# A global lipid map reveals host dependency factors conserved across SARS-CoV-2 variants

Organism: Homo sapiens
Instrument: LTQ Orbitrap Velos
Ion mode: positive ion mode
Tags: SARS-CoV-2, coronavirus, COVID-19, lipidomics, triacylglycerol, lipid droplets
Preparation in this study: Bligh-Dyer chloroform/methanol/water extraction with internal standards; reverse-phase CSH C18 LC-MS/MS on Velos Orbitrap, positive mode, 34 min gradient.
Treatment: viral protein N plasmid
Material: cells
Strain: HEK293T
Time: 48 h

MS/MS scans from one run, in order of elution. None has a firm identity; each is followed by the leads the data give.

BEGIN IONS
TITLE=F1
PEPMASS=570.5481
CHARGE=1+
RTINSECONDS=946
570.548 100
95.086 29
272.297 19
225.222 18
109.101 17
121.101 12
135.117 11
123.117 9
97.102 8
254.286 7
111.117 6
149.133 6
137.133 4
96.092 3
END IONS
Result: Low-mass fragments fit 149.133 C11H17+, 137.133 C10H17+, 135.117 C10H15+, 123.117 C9H15+, 121.101 C9H13+, 111.117 C8H15+, 109.101 C8H13+, 97.102 C7H13+, 95.086 C7H11+.

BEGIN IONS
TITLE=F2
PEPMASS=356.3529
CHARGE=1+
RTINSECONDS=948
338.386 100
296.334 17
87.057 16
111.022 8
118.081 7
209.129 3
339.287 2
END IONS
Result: Best ion formula, uncertain: C22H46NO2+. Some main peaks are unassigned, so the spectrum may be mixed.

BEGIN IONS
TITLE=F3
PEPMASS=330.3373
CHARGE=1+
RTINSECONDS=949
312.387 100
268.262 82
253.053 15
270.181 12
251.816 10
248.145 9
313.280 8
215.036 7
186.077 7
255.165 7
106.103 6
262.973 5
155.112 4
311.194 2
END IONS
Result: Composition C20H44NO2+; not identified further. Some main peaks are unassigned, so the spectrum may be mixed.

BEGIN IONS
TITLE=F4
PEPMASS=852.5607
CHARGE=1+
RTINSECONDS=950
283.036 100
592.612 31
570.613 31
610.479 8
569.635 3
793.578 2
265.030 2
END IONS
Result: Best ion formula, uncertain: C43H83NO13P+. Confidence 0.51.
Peak formulas, by exact mass: 283.036 C12H12O6P+

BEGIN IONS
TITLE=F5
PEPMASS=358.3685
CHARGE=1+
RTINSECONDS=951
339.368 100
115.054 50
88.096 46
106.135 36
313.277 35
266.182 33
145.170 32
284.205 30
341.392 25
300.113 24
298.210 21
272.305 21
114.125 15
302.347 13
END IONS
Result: Best ion formula, uncertain: C22H48NO2+.

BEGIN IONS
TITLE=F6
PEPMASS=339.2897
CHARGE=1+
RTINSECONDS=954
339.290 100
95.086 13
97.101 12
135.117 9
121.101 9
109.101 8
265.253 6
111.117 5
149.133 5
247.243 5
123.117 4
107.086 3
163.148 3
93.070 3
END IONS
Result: C21H39O3+; most likely C21H40O4 as [M+H-H2O]+. No structure assigned. Confidence 0.84.
Peak formulas, by exact mass: 93.070 C7H9+; 95.086 C7H11+; 97.101 C7H13+; 107.086 C8H11+; 109.101 C8H13+; 111.117 C8H15+; 121.101 C9H13+; 123.117 C9H15+; 135.117 C10H15+; 149.133 C11H17+; 163.148 C12H19+; 247.243 C18H31+ loss of C3H8O3; 265.253 C18H33O+ loss of C3H6O2; 339.290 C21H39O3+ (precursor)

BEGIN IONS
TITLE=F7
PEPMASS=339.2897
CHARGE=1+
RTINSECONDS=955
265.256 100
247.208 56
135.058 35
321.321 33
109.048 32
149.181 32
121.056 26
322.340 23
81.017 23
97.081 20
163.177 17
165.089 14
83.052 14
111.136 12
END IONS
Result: Best ion formula, uncertain: C21H39O3+. A better scan would help confirm this. Some main peaks are unassigned, so the spectrum may be mixed.

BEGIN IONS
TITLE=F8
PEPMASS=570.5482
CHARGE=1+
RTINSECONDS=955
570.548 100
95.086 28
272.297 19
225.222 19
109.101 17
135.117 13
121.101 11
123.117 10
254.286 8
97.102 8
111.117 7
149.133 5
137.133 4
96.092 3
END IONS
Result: Low-mass fragments fit 149.133 C11H17+, 137.133 C10H17+, 135.117 C10H15+, 123.117 C9H15+, 121.101 C9H13+, 111.117 C8H15+, 109.101 C8H13+, 97.102 C7H13+, 95.086 C7H11+.

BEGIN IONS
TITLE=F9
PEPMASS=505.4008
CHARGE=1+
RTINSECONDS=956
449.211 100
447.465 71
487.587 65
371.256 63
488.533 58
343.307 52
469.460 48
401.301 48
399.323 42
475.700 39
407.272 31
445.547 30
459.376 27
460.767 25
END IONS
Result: Best ion formula, uncertain: C30H53N2O4+. A better scan would help confirm this. Some main peaks are unassigned, so the spectrum may be mixed.

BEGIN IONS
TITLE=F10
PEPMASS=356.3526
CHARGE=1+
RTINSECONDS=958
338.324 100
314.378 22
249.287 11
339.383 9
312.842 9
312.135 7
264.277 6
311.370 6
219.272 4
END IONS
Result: Composition C22H46NO2+; not identified further. A better scan would help confirm this. Some main peaks are unassigned, so the spectrum may be mixed.

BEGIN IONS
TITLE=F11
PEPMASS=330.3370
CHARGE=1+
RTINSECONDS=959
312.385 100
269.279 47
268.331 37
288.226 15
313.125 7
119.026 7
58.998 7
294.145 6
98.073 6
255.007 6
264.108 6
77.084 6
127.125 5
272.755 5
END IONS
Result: Best ion formula, uncertain: C20H44NO2+. Some main peaks are unassigned, so the spectrum may be mixed.

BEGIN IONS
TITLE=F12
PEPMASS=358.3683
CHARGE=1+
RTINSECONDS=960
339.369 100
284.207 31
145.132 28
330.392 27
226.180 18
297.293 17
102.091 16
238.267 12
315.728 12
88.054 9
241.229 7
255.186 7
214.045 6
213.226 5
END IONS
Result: Best ion formula, uncertain: C22H48NO2+. Some main peaks are unassigned, so the spectrum may be mixed.

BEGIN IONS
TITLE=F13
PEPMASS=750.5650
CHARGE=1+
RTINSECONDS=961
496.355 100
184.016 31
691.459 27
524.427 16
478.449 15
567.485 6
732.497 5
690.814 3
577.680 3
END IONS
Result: Best ion formula, uncertain: C40H81NO9P+. A better scan would help confirm this.

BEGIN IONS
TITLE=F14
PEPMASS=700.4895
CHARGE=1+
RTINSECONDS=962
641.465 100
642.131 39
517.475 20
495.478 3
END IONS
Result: Best ion formula, uncertain: C36H72NNaO8P+. A better scan would help confirm this. Some main peaks are unassigned, so the spectrum may be mixed.

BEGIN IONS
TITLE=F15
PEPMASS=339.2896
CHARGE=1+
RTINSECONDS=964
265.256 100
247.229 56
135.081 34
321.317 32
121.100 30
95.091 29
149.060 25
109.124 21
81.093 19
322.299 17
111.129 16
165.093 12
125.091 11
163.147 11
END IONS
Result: Best ion formula, uncertain: C21H39O3+. May be an in-source fragment. Some main peaks are unassigned, so the spectrum may be mixed.

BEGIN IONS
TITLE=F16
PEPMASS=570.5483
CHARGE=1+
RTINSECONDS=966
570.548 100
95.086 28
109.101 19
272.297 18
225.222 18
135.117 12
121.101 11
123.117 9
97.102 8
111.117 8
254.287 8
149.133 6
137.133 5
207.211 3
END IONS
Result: Low-mass fragments fit 149.133 C11H17+, 137.133 C10H17+, 135.117 C10H15+, 123.117 C9H15+, 121.101 C9H13+, 111.117 C8H15+, 109.101 C8H13+, 97.102 C7H13+, 95.086 C7H11+.

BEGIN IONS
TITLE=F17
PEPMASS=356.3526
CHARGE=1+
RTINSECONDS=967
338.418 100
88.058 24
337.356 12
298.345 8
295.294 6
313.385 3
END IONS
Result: Composition C22H46NO2+; not identified further. Some main peaks are unassigned, so the spectrum may be mixed.

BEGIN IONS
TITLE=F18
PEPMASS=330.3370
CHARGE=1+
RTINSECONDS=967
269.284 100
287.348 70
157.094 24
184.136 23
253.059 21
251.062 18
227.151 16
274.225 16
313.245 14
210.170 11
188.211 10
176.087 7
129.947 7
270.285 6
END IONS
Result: Composition C20H44NO2+; not identified further. Some main peaks are unassigned, so the spectrum may be mixed.

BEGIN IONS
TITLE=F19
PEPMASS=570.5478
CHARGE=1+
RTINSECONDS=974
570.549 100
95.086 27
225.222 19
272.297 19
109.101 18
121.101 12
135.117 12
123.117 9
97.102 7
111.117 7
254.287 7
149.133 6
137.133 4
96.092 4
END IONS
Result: Low-mass fragments fit 149.133 C11H17+, 137.133 C10H17+, 135.117 C10H15+, 123.117 C9H15+, 121.101 C9H13+, 111.117 C8H15+, 109.101 C8H13+, 95.086 C7H11+.

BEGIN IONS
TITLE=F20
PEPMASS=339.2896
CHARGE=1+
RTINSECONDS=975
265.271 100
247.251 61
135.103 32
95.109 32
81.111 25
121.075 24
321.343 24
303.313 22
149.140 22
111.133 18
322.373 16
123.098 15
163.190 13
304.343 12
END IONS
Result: Composition C21H39O3+; not identified further. A better scan would help confirm this. Some main peaks are unassigned, so the spectrum may be mixed.

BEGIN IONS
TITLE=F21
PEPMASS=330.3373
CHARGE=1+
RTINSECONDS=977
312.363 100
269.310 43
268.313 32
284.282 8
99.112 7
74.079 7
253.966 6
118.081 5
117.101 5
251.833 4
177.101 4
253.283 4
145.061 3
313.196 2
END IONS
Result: Best ion formula, uncertain: C20H44NO2+. Some main peaks are unassigned, so the spectrum may be mixed.

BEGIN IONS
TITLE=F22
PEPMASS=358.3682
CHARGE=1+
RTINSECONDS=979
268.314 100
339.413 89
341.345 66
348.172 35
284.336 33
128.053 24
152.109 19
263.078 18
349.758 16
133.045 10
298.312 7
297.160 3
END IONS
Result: Composition C22H48NO2+; not identified further.

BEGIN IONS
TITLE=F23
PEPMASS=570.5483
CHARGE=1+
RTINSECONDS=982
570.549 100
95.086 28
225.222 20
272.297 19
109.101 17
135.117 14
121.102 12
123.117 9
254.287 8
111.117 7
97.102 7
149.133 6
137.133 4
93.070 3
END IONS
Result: Low-mass fragments fit 149.133 C11H17+, 137.133 C10H17+, 135.117 C10H15+, 123.117 C9H15+, 121.102 C9H13+, 111.117 C8H15+, 109.101 C8H13+, 95.086 C7H11+, 93.070 C7H9+.

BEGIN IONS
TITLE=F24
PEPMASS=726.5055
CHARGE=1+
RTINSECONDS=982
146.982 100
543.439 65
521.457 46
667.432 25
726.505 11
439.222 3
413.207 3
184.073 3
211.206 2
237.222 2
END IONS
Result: C38H74NNaO8P+; most likely C38H74NO8P as [M+Na]+. No structure assigned. Class: Glycerophospholipids. Confidence 0.87.
Peak formulas, by exact mass: 146.982 C2H5NaO4P+; 521.457 C33H61O4+; 543.439 C33H60NaO4+; 667.432 C35H65NaO8P+ loss of C3H9N; 726.505 C38H74NNaO8P+ (precursor)

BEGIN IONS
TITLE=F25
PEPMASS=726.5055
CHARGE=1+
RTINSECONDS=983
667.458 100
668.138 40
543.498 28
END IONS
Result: C38H74NNaO8P+; most likely C38H74NO8P as [M+Na]+. No structure assigned. Class: Glycerophospholipids. A better scan would help confirm this. Confidence 0.81.
Peak formulas, by exact mass: 543.498 C33H67O5+

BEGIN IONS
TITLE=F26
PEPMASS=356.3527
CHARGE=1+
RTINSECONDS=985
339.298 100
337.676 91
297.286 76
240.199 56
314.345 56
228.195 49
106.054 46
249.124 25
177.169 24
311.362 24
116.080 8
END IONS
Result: Best ion formula, uncertain: C22H46NO2+. Some main peaks are unassigned, so the spectrum may be mixed.

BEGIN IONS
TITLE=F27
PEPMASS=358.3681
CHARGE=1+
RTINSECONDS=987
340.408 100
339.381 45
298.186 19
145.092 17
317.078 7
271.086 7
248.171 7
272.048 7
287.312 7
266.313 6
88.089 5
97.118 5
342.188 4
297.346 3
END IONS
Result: Best ion formula, uncertain: C22H48NO2+.

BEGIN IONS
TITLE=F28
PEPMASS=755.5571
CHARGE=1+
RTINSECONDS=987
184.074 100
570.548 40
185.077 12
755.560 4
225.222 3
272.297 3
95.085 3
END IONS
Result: Formula candidates: C45H75N2O7+ (score 0.14, explains 63%).

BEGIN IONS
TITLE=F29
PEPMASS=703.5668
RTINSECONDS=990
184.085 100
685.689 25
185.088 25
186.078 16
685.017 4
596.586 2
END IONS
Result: Best ion formula, uncertain: C47H75O4+. A better scan would help confirm this. Some main peaks are unassigned, so the spectrum may be mixed.
